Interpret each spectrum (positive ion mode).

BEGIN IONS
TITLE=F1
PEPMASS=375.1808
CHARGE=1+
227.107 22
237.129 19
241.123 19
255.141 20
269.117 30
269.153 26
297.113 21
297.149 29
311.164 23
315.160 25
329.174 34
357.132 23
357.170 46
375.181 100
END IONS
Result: Best ion formula, uncertain: C21H27O6+. tR 4.5 min.
Assigned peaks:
  m/z 375.181 C21H27O6+ precursor
  m/z 357.170 C21H25O5+ (loss of H2O)
  m/z 329.174 C20H25O4+ (loss of CH2O2)
  m/z 315.160 C19H23O4+ (loss of C2H4O2)
  m/z 311.164 C20H23O3+ (loss of CH2O2 + H2O)
  m/z 297.149 C19H21O3+ (loss of C2H6O3)
  m/z 297.113 C18H17O4+ (loss of C3H10O2)
  m/z 269.153 C18H21O2+
  m/z 269.117 C17H17O3+
  m/z 241.123 C16H17O2+
  m/z 227.107 C15H15O2+

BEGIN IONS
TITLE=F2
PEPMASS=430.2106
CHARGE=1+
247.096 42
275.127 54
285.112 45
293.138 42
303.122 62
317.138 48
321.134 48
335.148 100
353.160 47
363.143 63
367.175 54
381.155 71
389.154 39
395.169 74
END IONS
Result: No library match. No formula scored well. tR 4.8 min.

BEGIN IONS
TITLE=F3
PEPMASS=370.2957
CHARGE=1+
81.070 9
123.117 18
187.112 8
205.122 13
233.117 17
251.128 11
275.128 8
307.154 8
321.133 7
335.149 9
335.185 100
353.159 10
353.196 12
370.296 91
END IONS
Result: Best ion formula, uncertain: C21H40NO4+. Some main peaks are unassigned, so the spectrum may be mixed. tR 4.9 min.

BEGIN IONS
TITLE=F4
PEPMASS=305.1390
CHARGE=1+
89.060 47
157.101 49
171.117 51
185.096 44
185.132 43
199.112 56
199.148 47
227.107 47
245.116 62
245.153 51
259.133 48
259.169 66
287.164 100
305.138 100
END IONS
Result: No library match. No formula scored well. Losses from the precursor: CH2O2 to 259.133. Small ions: 171.117 C13H15+, 157.101 C12H13+, 89.060 C4H9O2+. tR 5.1 min.

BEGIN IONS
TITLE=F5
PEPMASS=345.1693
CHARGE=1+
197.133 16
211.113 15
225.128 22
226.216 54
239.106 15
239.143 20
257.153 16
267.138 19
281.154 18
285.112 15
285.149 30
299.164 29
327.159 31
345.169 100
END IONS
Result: Composition C20H25O5+; not identified further. tR 5.1 min.
Assigned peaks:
  m/z 345.169 C20H25O5+ precursor
  m/z 327.159 C20H23O4+ (loss of H2O)
  m/z 299.164 C19H23O3+ (loss of CH2O2)
  m/z 285.149 C18H21O3+ (loss of C2H4O2)
  m/z 285.112 C17H17O4+ (loss of C3H8O)
  m/z 281.154 C19H21O2+ (loss of CH2O2 + H2O)
  m/z 267.138 C18H19O2+ (loss of C2H6O3)
  m/z 257.153 C17H21O2+ (loss of C3H4O3)
  m/z 239.143 C17H19O+
  m/z 239.106 C16H15O2+
  m/z 225.128 C16H17O+
  m/z 197.133 C15H17+

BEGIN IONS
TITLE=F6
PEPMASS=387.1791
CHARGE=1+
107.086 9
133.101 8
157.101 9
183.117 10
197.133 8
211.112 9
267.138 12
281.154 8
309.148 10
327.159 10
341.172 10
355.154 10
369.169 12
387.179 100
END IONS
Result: Best ion formula, uncertain: C22H27O6+. tR 5.2 min.
Assigned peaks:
  m/z 387.179 C22H27O6+ precursor
  m/z 369.169 C22H25O5+ (loss of H2O)
  m/z 355.154 C21H23O5+ (loss of CH4O)
  m/z 327.159 C20H23O4+ (loss of C2H4O2)
  m/z 309.148 C20H21O3+ (loss of C2H6O3)
  m/z 281.154 C19H21O2+
  m/z 267.138 C18H19O2+
  m/z 211.112 C15H15O+
  m/z 197.133 C15H17+
  m/z 183.117 C14H15+
  m/z 157.101 C12H13+
  m/z 133.101 C10H13+
  m/z 107.086 C8H11+

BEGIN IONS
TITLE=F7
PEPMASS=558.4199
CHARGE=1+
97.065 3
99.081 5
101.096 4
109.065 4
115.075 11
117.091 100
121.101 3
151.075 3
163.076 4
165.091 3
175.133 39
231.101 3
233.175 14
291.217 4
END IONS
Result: [M+NH4]+ of C27H56O10; best candidate, uncertain: PPG (9), CC(O)COC(C)COC(C)COC(C)COC(C)COC(C)COC(C)COC(C)COC(C)CO. Likely class: Organooxygen compounds. tR 5.3 min.
Assigned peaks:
  m/z 291.217 C15H31O5+
  m/z 233.175 C12H25O4+
  m/z 175.133 C9H19O3+
  m/z 163.076 C10H11O2+
  m/z 117.091 C6H13O2+
  m/z 115.075 C6H11O2+
  m/z 101.096 C6H13O+
  m/z 99.081 C6H11O+
Ranked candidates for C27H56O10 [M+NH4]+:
  PPG (9), CC(O)COC(C)COC(C)COC(C)COC(C)COC(C)COC(C)COC(C)COC(C)CO (64%)
  not listed (36%)

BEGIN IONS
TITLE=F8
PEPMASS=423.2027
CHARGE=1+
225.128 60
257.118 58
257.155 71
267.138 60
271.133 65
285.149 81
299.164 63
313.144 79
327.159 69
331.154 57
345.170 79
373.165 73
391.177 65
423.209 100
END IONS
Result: C22H31O8+; most likely C22H30O8 as [M+H]+. No structure assigned. tR 5.3 min.
Assigned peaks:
  m/z 373.165 C21H25O6+ (loss of CH6O2)
  m/z 345.170 C20H25O5+ (loss of C2H6O3)
  m/z 331.154 C19H23O5+ (loss of C3H8O3)
  m/z 327.159 C20H23O4+ (loss of C2H8O4)
  m/z 313.144 C19H21O4+
  m/z 299.164 C19H23O3+
  m/z 285.149 C18H21O3+
  m/z 271.133 C17H19O3+
  m/z 257.118 C16H17O3+
  m/z 225.128 C16H17O+

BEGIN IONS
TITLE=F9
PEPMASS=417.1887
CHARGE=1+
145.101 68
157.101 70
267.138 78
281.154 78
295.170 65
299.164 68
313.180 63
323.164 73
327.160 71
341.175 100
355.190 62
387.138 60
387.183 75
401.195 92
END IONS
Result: Likely calcium adduct ion: CaC17H33N2O7+. tR 5.3 min.

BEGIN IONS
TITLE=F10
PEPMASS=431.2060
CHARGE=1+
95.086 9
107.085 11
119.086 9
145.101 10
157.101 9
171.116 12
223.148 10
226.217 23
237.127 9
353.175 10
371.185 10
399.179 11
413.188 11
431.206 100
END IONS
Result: Best ion formula, uncertain: C24H31O7+. tR 5.4 min.
Assigned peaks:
  m/z 431.206 C24H31O7+ precursor
  m/z 399.179 C23H27O6+ (loss of CH4O)
  m/z 371.185 C22H27O5+ (loss of C2H4O2)
  m/z 353.175 C22H25O4+ (loss of C2H6O3)
  m/z 237.127 C17H17O+
  m/z 223.148 C17H19+
  m/z 171.116 C13H15+
  m/z 157.101 C12H13+
  m/z 145.101 C11H13+
  m/z 119.086 C9H11+
  m/z 107.085 C8H11+
  m/z 95.086 C7H11+

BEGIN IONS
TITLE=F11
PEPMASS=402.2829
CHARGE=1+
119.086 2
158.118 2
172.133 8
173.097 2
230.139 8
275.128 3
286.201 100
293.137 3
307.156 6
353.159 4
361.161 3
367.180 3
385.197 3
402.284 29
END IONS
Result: C21H40NO6+; most likely C21H39NO6 as [M+H]+. No structure assigned. tR 5.5 min.
Assigned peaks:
  m/z 402.284 C21H40NO6+ precursor
  m/z 286.201 C15H28NO4+
  m/z 230.139 C11H20NO4+
  m/z 172.133 C9H18NO2+
Ranked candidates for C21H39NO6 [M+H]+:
  butyl 3-[bis(3-butoxy-3-oxopropyl)amino]propanoate, CCCCOC(=O)CCN(CCC(=O)OCCCC)CCC(=O)OCCCC (54%)
  CC(C)COC(=O)CCN(CCC(=O)OCC(C)C)CCC(=O)OCC(C)C (9%)
  not listed (37%)

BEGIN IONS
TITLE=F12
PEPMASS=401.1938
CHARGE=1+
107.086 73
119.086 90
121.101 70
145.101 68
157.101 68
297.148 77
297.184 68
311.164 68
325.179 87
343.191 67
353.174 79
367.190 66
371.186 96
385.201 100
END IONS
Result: Best ion formula, uncertain: C21H30NaO6+. tR 5.5 min.
Assigned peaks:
  m/z 343.191 C21H27O4+ (loss of H3NaO2)
  m/z 325.179 C21H25O3+ (loss of H5NaO3)
  m/z 311.164 C20H23O3+ (loss of CH7NaO3)
  m/z 297.184 C20H25O2+
  m/z 297.148 C19H21O3+
  m/z 157.101 C12H13+
  m/z 145.101 C11H13+
  m/z 121.101 C9H13+
  m/z 119.086 C9H11+
  m/z 107.086 C8H11+

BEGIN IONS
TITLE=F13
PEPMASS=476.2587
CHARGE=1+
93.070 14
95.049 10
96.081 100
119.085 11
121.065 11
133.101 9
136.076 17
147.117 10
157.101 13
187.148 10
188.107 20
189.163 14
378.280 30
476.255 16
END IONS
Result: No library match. Candidate ion formulas, none certain: C23H43NO5PS+ (score 0.09, explains 96%). Small ions: 157.101 C12H13+, 147.117 C11H15+, 136.076 C8H10NO+, 133.101 C10H13+, 121.065 C8H9O+, 119.085 C9H11+, 96.081 C6H10N+, 95.049 C6H7O+, 93.070 C7H9+. tR 5.5 min.

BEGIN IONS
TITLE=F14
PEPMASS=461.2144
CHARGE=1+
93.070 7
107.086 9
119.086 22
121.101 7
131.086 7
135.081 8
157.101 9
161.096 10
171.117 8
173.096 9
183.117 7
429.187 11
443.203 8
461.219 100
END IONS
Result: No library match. Candidate ion formulas, none certain: C23H34NaO8+ (score 0.64, explains 100%); C20H33N2O10+ (score 0.11, explains 91%). If right, neutral C23H34O8, [M+Na]+. Assuming C23H34NaO8+: peaks explained: 443.203 C23H32NaO7+, 429.187 C22H30NaO7+, 183.117 C14H15+, 173.096 C12H13O+, 171.117 C13H15+, 161.096 C11H13O+, 157.101 C12H13+, 135.081 C9H11O+, 131.086 C10H11+, 121.101 C9H13+, 119.086 C9H11+, 107.086 C8H11+, 93.070 C7H9+. Losses from the precursor: CH4O to 429.187. tR 5.6 min.

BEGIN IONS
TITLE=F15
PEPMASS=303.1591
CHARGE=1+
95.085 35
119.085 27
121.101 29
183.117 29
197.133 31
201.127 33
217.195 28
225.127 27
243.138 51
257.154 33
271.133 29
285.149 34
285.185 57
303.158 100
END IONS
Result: Composition C18H23O4+; not identified further. tR 5.6 min.
Assigned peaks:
  m/z 303.158 C18H23O4+ precursor
  m/z 285.149 C18H21O3+ (loss of H2O)
  m/z 271.133 C17H19O3+ (loss of CH4O)
  m/z 257.154 C17H21O2+ (loss of CH2O2)
  m/z 243.138 C16H19O2+ (loss of C2H4O2)
  m/z 225.127 C16H17O+ (loss of C2H6O3)
  m/z 201.127 C14H17O+
  m/z 197.133 C15H17+
  m/z 183.117 C14H15+
  m/z 121.101 C9H13+
  m/z 119.085 C9H11+
  m/z 95.085 C7H11+

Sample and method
Source given for the study: environmental samples
Mass spectrometer: Q Exactive
Preparation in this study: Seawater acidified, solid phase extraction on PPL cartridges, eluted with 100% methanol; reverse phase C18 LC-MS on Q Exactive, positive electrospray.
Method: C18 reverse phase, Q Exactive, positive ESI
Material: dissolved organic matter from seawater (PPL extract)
Extract: solid phase extraction (PPL), methanol
Data set: Lab ETNP 2017 and 2018
